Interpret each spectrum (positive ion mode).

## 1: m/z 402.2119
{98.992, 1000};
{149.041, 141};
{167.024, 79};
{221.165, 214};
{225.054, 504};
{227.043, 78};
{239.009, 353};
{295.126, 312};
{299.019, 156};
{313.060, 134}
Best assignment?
Reads as siloxane background ion. This scan alone may not settle the call. Confidence 0.93. Observed at 21.8 min.

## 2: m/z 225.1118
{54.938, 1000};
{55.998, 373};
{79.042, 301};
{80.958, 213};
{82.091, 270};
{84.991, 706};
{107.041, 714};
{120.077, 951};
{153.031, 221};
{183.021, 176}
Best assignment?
The ion is C12H17O4+. This scan alone may not settle the call. Much of the strong signal is not assigned to this ion. Observed at 21.8 min.

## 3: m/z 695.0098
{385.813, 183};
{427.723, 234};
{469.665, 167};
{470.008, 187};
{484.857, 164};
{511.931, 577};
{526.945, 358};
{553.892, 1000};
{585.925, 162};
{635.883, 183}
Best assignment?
Reads as inorganic or metal-containing ion. Confidence 0.65. Observed at 21.8 min.

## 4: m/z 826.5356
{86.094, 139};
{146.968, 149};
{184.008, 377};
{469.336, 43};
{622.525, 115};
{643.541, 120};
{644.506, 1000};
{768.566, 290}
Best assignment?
The ion is C46H78NNaO8P+. This scan alone may not settle the call. Observed at 21.8 min.

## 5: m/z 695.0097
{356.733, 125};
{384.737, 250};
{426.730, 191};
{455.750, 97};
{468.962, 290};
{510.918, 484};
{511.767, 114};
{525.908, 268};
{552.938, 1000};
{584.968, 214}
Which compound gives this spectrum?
Reads as inorganic or metal-containing ion. Confidence 0.65. Observed at 21.8 min.

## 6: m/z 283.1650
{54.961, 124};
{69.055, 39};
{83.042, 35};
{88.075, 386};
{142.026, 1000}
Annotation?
Best ion formula, uncertain: C14H23N2O4+. This scan alone may not settle the call. Confidence 0.75. Observed at 21.8 min.
Assigned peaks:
m/z 88.075 C4H10NO+
m/z 142.026 C6H6O4+•

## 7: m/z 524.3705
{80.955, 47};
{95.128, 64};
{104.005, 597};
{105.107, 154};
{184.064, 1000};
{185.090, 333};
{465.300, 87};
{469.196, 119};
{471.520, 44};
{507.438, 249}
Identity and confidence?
Best ion formula, uncertain: C26H55NO7P+. This scan alone may not settle the call. Much of the strong signal is not assigned to this ion. Observed at 21.8 min.

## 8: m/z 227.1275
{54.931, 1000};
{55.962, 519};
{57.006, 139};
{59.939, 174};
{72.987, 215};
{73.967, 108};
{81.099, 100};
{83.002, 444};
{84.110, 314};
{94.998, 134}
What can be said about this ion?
The ion is C12H19O4+. This scan alone may not settle the call. Much of the strong signal is not assigned to this ion. Observed at 21.8 min.

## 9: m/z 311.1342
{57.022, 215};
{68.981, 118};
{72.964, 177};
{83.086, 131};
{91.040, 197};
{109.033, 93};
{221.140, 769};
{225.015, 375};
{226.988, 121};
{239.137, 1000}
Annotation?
Reads as metal adduct ion. This scan alone may not settle the call. Confidence 0.85. Observed at 21.8 min.

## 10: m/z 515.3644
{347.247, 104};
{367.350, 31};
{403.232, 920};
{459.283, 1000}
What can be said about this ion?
Best ion formula, uncertain: C32H52O3P+. Much of the strong signal is not assigned to this ion. Observed at 21.8 min.

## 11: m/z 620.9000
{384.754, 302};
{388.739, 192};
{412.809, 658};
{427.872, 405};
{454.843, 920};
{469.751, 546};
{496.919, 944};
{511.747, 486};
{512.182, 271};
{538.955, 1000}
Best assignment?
Reads as inorganic or metal-containing ion. Confidence 0.65. Observed at 21.8 min.

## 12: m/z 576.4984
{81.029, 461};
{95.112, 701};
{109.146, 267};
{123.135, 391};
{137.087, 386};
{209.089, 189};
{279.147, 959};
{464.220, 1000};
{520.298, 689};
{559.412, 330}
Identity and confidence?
The ion is C36H66NO4+. This scan alone may not settle the call. Much of the strong signal is not assigned to this ion. Observed at 21.8 min.

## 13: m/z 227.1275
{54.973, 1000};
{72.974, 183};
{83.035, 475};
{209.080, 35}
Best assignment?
The ion is C12H19O4+. This scan alone may not settle the call. Much of the strong signal is not assigned to this ion. Observed at 21.8 min.

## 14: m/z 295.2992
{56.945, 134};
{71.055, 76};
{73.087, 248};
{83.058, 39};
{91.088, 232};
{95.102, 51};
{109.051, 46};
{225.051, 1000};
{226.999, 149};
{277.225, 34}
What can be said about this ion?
Best ion formula, uncertain: C20H39O+. This scan alone may not settle the call. Much of the strong signal is not assigned to this ion. Observed at 21.8 min.

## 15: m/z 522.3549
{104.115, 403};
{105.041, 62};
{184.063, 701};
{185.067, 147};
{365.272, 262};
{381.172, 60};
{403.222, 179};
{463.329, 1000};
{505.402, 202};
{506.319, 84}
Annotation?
Best ion formula, uncertain: C26H53NO7P+. This scan alone may not settle the call. Much of the strong signal is not assigned to this ion. Observed at 21.8 min.

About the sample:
Sample origin: Homo sapiens
Acquired on: Orbitrap Eclipse
Sample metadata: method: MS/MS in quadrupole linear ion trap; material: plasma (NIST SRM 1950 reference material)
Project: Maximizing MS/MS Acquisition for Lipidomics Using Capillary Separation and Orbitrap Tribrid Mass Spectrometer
